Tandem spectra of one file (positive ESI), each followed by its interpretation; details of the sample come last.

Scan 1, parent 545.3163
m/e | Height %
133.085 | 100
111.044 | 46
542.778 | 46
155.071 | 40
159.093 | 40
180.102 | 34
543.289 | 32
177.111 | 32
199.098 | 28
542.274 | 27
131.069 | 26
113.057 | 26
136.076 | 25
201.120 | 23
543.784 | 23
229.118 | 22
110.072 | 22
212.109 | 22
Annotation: Small ions: 136.076 C8H10NO+. Commonly read as 136.076 (tyrosine immonium), though other structures fit. Eluted at 4.6 min.

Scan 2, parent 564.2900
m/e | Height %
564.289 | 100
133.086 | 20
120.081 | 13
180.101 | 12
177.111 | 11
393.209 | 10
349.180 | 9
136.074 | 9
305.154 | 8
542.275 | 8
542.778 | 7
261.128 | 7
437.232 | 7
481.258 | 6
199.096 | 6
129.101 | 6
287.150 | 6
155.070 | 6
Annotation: Small ions: 133.086 C6H13O3+, 120.081 C8H10N+. Commonly read as 133.086 (polyethylene glycol unit), 120.081 (phenylalanine immonium), though other structures fit. Eluted at 4.6 min.

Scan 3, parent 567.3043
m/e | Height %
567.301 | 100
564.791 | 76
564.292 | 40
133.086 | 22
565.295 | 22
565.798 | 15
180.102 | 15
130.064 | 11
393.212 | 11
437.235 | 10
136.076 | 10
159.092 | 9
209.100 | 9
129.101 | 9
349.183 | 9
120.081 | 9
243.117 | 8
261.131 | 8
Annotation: Small ions: 133.086 C6H13O3+, 130.064 C9H8N+. Commonly read as 133.086 (polyethylene glycol unit), though other structures fit. Eluted at 4.7 min.

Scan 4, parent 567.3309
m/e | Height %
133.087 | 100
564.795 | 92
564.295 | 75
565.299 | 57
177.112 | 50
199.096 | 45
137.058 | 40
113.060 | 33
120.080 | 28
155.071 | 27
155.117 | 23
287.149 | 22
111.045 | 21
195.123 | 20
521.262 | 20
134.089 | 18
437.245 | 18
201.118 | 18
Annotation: Small ions: 120.080 C8H10N+, 113.060 C6H9O2+. Commonly read as 120.080 (phenylalanine immonium), though other structures fit. Eluted at 4.7 min.

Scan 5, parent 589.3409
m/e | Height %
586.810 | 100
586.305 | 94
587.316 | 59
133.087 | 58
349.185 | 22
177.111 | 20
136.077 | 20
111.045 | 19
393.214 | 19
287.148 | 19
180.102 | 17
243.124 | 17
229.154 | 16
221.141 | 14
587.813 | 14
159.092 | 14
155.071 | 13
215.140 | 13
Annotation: No annotation. Eluted at 4.7 min.

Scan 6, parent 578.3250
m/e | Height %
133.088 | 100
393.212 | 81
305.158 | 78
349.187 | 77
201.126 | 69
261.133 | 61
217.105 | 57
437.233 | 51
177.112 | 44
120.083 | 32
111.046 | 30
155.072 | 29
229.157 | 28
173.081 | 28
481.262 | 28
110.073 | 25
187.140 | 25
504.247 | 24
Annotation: Formula candidates: C30H48N3O6S+ (score 0.15, explains 85%). Eluted at 4.7 min.

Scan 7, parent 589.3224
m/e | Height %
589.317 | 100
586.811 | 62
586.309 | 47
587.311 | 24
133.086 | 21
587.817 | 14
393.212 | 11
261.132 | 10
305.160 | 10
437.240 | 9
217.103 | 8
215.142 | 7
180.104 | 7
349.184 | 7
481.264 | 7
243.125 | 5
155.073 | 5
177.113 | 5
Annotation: Small ions: 133.086 C6H13O3+. Commonly read as 133.086 (polyethylene glycol unit), though other structures fit. Eluted at 4.7 min.

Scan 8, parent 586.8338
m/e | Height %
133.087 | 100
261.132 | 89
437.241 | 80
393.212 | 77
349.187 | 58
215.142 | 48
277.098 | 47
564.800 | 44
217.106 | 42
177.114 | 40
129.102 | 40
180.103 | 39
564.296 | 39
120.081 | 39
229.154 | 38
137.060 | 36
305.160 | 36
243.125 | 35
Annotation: Small ions: 137.060 C8H9O2+, 129.102 C6H13N2O+, 120.081 C8H10N+. Commonly read as 120.081 (phenylalanine immonium), though other structures fit. Eluted at 4.7 min.

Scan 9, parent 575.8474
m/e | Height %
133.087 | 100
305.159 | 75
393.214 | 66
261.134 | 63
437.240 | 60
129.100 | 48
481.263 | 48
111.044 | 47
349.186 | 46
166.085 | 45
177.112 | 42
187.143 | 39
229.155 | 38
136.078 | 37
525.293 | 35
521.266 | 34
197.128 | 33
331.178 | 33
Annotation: Small ions: 111.044 C6H7O2+. Eluted at 4.7 min.

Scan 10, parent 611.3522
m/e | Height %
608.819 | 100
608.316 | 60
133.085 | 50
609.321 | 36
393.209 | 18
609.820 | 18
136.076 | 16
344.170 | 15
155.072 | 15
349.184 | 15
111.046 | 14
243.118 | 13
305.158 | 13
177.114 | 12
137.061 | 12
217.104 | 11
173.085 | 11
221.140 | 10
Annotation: Small ions: 136.076 C8H10NO+. Commonly read as 136.076 (tyrosine immonium), though other structures fit. Eluted at 4.7 min.

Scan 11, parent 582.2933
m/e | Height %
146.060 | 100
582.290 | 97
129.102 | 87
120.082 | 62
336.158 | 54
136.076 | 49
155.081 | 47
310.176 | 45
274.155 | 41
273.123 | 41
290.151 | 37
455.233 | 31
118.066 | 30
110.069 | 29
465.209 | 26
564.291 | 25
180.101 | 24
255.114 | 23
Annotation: Tentative composition C30H40N5O7+. This scan alone may not settle the call. Confidence 0.68. Eluted at 4.7 min.
Structure candidates for C30H39N5O7 [M+H]+, most likely first: CCC(C)C(NC(=O)C(N)Cc1ccc(O)cc1)C(=O)NC(C(=O)NC(Cc1c[nH]c2ccccc12)C(=O)O)C(C)O (in silico), p=0.06; CC(C)CC(NC(=O)C(N)Cc1ccc(O)cc1)C(=O)NC(C(=O)NC(Cc1c[nH]c2ccccc12)C(=O)O)C(C)O (in silico), p=0.04; other, p=0.90

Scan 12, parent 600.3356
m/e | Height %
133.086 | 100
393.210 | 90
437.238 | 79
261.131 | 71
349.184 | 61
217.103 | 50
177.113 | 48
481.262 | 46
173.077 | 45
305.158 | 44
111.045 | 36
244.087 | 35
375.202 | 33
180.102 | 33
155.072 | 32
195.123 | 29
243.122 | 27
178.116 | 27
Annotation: Small ions: 133.086 C6H13O3+. Commonly read as 133.086 (polyethylene glycol unit), though other structures fit. Eluted at 4.8 min.

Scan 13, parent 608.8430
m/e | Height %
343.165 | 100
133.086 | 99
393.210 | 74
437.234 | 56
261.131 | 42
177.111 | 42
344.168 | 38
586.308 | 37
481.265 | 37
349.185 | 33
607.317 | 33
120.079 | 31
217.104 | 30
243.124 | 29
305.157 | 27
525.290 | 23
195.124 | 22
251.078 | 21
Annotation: Small ions: 133.086 C6H13O3+. Commonly read as 133.086 (polyethylene glycol unit), though other structures fit. Eluted at 4.8 min.

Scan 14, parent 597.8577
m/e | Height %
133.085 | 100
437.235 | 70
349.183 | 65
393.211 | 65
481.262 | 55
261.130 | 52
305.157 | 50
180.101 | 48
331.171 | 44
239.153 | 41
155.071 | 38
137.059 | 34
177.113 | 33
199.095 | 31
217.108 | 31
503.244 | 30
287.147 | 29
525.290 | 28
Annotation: No annotation. Eluted at 4.8 min.

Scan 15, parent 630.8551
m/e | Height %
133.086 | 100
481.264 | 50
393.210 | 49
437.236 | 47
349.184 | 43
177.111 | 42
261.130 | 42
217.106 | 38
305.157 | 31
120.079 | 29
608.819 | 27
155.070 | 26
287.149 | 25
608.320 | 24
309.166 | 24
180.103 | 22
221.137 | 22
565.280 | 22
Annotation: Small ions: 155.070 C8H11O3+, 133.086 C6H13O3+. Commonly read as 133.086 (polyethylene glycol unit), though other structures fit. Eluted at 4.8 min.

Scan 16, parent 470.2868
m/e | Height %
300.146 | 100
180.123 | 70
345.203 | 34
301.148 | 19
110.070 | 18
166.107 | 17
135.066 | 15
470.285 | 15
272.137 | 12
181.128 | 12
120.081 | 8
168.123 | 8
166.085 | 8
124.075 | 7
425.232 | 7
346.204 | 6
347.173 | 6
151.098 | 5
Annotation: Small ions: 168.123 C7H14N5+, 120.081 C8H10N+, 110.070 C5H8N3+. Commonly read as 110.070 (histidine immonium), though other structures fit. Eluted at 4.8 min.

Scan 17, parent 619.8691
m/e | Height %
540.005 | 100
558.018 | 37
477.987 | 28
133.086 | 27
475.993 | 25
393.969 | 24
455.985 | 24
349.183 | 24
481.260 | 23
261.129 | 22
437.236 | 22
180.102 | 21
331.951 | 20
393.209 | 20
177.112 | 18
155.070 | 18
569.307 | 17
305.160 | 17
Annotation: Likely inorganic or metal-containing ion. This scan alone may not settle the call. Confidence 0.77. Eluted at 4.8 min.

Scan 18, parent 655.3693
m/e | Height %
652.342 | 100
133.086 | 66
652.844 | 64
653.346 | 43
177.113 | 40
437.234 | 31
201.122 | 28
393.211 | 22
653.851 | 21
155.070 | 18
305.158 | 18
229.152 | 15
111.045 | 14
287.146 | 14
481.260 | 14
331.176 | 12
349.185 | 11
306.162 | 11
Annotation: Small ions: 155.070 C8H11O3+. Eluted at 4.9 min.

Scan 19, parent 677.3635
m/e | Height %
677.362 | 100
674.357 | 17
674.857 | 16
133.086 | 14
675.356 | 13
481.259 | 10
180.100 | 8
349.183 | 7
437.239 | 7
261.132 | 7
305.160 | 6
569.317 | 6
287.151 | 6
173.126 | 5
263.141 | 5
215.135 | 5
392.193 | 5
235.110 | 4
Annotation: Small ions: 133.086 C6H13O3+. Commonly read as 133.086 (polyethylene glycol unit), though other structures fit. Eluted at 4.9 min.

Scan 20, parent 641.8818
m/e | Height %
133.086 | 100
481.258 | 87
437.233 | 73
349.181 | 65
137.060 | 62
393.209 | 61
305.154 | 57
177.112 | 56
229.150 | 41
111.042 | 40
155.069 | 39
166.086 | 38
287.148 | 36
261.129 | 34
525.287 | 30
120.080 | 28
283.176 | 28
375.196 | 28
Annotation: Small ions: 137.060 C8H9O2+, 133.086 C6H13O3+, 120.080 C8H10N+. Commonly read as 133.086 (polyethylene glycol unit), 120.080 (phenylalanine immonium), though other structures fit. Eluted at 4.9 min.

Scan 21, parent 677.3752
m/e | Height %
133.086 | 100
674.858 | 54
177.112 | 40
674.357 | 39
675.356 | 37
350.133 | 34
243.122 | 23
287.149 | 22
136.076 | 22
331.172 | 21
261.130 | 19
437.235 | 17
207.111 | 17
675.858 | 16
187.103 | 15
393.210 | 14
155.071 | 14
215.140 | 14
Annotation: Small ions: 155.071 C8H11O3+, 136.076 C8H10NO+, 133.086 C6H13O3+. Commonly read as 136.076 (tyrosine immonium), 133.086 (polyethylene glycol unit), though other structures fit. Eluted at 4.9 min.

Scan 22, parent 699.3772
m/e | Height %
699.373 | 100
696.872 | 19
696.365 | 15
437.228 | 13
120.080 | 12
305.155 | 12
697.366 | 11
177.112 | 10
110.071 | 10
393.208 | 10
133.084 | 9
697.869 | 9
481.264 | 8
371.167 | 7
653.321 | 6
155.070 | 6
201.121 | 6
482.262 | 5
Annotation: Small ions: 155.070 C8H11O3+, 120.080 C8H10N+, 110.071 C5H8N3+. Commonly read as 120.080 (phenylalanine immonium), 110.071 (histidine immonium), though other structures fit. Eluted at 4.9 min.

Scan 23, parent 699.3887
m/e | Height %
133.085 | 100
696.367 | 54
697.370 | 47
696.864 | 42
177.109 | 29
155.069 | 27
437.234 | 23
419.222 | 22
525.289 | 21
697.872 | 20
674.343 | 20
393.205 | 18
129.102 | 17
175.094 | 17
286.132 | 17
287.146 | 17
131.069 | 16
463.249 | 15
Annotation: No annotation. Eluted at 5.0 min.

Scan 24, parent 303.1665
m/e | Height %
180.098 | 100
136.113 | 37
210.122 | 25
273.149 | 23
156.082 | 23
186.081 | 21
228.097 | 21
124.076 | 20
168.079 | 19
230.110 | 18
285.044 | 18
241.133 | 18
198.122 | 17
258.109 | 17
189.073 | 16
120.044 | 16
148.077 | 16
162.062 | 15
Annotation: Precursor loses C2H7N to 258.109. Small ions: 124.076 C7H10NO+. Eluted at 5.0 min.

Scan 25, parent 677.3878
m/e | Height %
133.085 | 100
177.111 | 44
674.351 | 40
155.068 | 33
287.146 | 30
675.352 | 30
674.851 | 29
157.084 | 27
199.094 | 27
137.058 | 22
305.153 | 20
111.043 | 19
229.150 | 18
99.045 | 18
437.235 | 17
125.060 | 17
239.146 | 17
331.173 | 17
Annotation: Small ions: 125.060 C7H9O2+, 99.045 C5H7O2+. Eluted at 5.0 min.

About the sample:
The study covers: Homo sapiens, Rattus norvegicus
MS platform: maXis
Preparation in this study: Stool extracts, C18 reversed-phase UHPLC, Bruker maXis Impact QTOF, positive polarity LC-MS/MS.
Material: stool
Method: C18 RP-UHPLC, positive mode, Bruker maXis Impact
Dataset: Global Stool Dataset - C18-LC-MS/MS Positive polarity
